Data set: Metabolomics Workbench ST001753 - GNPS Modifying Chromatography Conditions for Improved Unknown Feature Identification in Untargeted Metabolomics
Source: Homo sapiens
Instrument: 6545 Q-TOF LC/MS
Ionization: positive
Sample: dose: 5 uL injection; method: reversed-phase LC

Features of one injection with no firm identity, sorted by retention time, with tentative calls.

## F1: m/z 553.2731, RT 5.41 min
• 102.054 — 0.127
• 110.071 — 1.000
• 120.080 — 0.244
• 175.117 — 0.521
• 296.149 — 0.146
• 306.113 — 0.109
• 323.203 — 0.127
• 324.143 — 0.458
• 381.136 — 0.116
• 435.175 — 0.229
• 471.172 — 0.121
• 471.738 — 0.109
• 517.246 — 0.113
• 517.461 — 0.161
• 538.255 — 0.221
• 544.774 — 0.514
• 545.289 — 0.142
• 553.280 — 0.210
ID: Small ions: 120.080 C8H10N+, 102.054 C4H8NO2+. Often a marker: 120.080 (phenylalanine immonium); isomers are possible.

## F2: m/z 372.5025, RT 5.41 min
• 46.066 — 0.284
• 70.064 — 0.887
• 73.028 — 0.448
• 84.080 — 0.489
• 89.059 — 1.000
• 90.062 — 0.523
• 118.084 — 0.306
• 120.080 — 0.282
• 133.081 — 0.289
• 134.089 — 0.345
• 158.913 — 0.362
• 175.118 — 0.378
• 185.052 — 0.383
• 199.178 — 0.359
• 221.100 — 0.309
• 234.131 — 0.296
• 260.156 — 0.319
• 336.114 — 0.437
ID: Small ions: 89.059 C4H9O2+, 84.080 C5H10N+, 73.028 C3H5O2+, 70.064 C4H8N+, 46.066 C2H8N+. Often a marker: 89.059 (polyethylene glycol unit), 84.080 (lysine or pipecolate immonium), 70.064 (proline immonium); isomers are possible.

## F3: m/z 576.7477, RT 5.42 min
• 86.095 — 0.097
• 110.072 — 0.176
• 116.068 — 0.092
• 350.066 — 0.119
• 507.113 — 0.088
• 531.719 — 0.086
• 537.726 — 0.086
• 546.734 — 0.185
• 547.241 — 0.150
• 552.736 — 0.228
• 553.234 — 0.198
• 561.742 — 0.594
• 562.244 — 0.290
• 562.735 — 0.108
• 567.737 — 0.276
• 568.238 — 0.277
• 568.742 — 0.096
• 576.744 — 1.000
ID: Mass differences fit CH2O to 546.734. Small ions: 86.095 C5H12N+. Often a marker: 86.095 (leucine or isoleucine immonium); isomers are possible.
